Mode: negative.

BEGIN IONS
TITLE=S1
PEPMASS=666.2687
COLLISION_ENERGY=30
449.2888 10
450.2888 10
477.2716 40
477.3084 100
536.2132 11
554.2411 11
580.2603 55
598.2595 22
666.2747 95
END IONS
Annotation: Ranked ion formulas (unconfirmed): C32H45NO12P- (score 0.30, explains 100%). The spectrum may be mixed. It comes off at 1.6 min.

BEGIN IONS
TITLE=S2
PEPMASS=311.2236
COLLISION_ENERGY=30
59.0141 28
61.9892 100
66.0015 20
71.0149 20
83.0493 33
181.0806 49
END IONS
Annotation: Low-mass fragments fit 71.0149 C3H3O2-, 59.0141 C2H3O2-. The spectrum may be mixed. It comes off at 1.9 min.

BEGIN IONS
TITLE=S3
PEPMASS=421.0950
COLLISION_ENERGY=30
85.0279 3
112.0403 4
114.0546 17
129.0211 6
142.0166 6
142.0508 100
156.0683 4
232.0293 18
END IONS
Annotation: Low-mass fragments fit 142.0508 C6H8NO3-. It comes off at 1.8 min.

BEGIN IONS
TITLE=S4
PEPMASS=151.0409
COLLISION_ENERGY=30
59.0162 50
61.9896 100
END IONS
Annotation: The ion is C8H7O3-. This scan alone may not settle the call. Much of the strong signal is not assigned to this ion. It comes off at 1.6 min.

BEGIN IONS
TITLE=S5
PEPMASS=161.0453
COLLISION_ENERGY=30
41.0046 30 C2HO- (loss of C4H8O4)
43.0202 13 C2H3O- (loss of C4H6O4)
57.0351 100 C3H5O- (loss of C3H4O4)
59.0144 29 C2H3O2- (loss of C4H6O3)
69.0364 14
71.0146 52 C3H3O2- (loss of C3H6O3)
97.0294 10 C5H5O2- (loss of CH2O2 + H2O)
159.0327 5
END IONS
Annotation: Ion C6H9O5-, likely [M-H]- of C6H10O5; structure open. Confidence 0.89. It comes off at 1.8 min.
Ranked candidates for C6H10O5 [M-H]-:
0.07 5,6-dihydroxy-2-oxohexanoic acid, O=C(O)C(=O)CCC(O)CO
0.04 1,6-anhydro-b-glucose, OC1C2COC(O2)C(O)C1O
0.03 3-hydroxy-5-(hydroxymethyl)oxolane-3-carboxylic acid, O=C(O)C1(O)COC(CO)C1
0.86 not listed

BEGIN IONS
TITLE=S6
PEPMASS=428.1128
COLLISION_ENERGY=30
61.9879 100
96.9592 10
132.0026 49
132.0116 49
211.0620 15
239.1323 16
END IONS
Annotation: Ranked ion formulas (unconfirmed): C17H22N3O8S- (score 0.29, explains 100%). It comes off at 1.7 min.

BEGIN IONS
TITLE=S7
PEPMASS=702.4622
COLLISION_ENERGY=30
141.0196 4 C6H5O4-
218.1002 8
253.2145 8
303.2282 4
365.3167 9
395.2515 5
409.3114 72 C28H41O2-
550.2993 23 C29H44NO9- (loss of C11H20)
550.3322 19
590.3423 14
620.3609 15
628.4221 100 C37H58NO7- (loss of C3H6O2)
642.3163 12
642.3537 9
675.3216 6
675.3635 9
702.4725 18
END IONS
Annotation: Best ion formula, uncertain: C40H64NO9-. This scan alone may not settle the call. Confidence 0.69. The spectrum may be mixed. It comes off at 1.9 min.
Ranked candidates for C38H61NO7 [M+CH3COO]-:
0.30 CCC=CCC=CCC=CCC=CCC=CCC=CCC=CCCCCCC(=O)OCC(O)COC(OCC[N+](C)(C)C)C(=O)[O-]
0.70 not listed

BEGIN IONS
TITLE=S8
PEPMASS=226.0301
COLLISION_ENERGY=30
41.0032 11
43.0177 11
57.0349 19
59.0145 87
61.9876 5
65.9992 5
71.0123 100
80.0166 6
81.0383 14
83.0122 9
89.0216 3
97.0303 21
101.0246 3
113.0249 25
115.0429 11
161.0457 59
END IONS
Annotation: Best ion formula, uncertain: C7H11ClNO5-. The selected precursor is its M+2 isotope peak. Confidence 0.64. It comes off at 1.8 min.

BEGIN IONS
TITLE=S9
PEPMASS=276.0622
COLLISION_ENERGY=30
71.0134 31 C3H3O2-
87.0098 100 C3H3O3- (loss of C9H7N3O2)
143.0330 44
159.0353 31
END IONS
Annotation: Best ion formula, uncertain: C12H10N3O5-. Confidence 0.51. It comes off at 1.5 min.

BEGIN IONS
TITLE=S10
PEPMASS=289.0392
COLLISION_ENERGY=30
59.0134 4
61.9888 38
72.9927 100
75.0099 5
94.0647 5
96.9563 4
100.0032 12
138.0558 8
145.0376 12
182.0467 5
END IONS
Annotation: Low-mass fragments fit 100.0032 C3H2NO3-, 75.0099 C2H3O3-, 72.9927 C2HO3-. It comes off at 1.9 min.

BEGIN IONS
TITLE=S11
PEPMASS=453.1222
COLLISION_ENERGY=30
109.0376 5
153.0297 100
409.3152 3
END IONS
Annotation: Ranked ion formulas (unconfirmed): C22H21N4O5S- (score 0.15, explains 83%). It comes off at 1.7 min.

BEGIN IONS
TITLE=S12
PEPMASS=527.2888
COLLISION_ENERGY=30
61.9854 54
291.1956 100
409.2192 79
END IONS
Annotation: Best ion formula, uncertain: C27H43O10-. Another ion of the same compound would help confirm this. It comes off at 1.5 min.

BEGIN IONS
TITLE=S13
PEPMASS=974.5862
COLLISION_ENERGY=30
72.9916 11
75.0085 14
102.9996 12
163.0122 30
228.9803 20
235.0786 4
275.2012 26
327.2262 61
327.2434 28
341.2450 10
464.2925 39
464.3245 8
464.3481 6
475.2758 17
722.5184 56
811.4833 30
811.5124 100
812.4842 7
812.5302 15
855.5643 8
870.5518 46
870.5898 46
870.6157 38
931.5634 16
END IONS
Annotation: Mass differences fit C6H10O5 to 812.5302. Low-mass fragments fit 75.0085 C2H3O3-. It comes off at 1.7 min.

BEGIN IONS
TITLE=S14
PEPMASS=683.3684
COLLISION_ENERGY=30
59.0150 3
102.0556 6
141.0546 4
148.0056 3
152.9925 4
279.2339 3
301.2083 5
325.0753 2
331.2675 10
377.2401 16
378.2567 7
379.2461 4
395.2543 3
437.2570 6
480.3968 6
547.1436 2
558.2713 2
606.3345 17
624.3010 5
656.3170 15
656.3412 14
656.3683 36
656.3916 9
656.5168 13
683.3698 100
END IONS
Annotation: Low-mass fragments fit 102.0556 C4H8NO2-, 59.0150 C2H3O2-. The spectrum may be mixed. It comes off at 1.9 min.

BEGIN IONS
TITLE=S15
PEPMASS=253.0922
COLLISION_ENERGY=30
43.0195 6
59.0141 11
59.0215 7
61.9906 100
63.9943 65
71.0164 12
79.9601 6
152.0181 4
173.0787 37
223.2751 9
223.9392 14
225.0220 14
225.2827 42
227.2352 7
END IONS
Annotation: Low-mass fragments fit 59.0141 C2H3O2-, 43.0195 C2H3O-. It comes off at 1.5 min.

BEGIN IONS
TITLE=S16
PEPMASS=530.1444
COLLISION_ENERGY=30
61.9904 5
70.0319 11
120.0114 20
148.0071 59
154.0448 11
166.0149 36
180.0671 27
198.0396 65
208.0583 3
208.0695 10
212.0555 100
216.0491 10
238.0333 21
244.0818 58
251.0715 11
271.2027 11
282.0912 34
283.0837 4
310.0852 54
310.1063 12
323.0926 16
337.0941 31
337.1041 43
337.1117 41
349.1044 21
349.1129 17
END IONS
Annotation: Ranked ion formulas (unconfirmed): C21H28N3O11S- (score 0.20, explains 97%). It comes off at 1.9 min.

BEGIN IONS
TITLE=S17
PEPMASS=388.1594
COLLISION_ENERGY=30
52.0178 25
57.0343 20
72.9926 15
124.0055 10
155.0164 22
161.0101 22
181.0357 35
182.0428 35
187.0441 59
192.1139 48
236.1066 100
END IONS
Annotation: Ranked ion formulas (unconfirmed): C17H26NO9- (score 0.62, explains 93%). The first would be C17H27NO9 as [M-H]-. If C17H26NO9-: fragments: 236.1066 C16H14NO-, 181.0357 C5H9O7-, 161.0101 C5H5O6-, 72.9926 C2HO3-, 57.0343 C3H5O-, 52.0178 C3H2N-. The spectrum may be mixed. It comes off at 2.0 min.

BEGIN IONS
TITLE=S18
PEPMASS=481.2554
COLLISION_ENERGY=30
75.0104 8
103.0034 14 C3H3O4-
126.0564 10
142.0147 4
156.0587 30
197.0606 17 C13H9O2-
245.0433 83
253.2114 17
253.2230 5
292.1267 16
341.0669 17
481.2603 100 precursor
END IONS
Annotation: Ion C22H42O9P-, likely [M-H]- of C22H43O9P; structure open. This scan alone may not settle the call. Confidence 0.82. It comes off at 1.5 min.

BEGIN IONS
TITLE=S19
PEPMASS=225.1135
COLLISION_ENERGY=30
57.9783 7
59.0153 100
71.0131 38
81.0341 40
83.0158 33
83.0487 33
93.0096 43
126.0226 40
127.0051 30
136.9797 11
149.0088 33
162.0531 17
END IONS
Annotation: Best ion formula, uncertain: C12H17O4-. Much of the strong signal is not assigned to this ion. The spectrum may be mixed. It comes off at 1.8 min.

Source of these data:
MS platform: ABI Sciex 6600 TripleTOF
Study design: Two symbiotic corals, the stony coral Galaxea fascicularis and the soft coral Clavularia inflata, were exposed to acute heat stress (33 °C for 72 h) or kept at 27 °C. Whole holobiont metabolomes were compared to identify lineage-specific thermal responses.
Run type: pooled QC
Method: HILIC, negative mode
Sample metadata: chromatography: HILIC; ACQUITY UPLC BEH Amide (100 x 2.1mm,1.7um); sample source: holobiont; material: Holobiont
Study: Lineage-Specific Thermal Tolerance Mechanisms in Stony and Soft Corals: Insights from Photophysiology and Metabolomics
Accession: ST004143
